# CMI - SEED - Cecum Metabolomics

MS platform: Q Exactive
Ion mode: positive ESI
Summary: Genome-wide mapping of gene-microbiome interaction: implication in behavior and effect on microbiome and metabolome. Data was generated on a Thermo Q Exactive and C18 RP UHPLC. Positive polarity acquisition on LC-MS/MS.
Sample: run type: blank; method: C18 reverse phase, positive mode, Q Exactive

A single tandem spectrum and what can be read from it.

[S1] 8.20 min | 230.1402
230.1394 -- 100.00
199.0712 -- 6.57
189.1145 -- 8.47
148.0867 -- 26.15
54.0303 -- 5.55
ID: Tentative composition C12H16N5+. Another ion of the same compound would help confirm this.
Peaks: m/z 230.1394 C12H16N5+ (precursor); m/z 148.0867 C8H10N3+ (loss of C4H6N2)
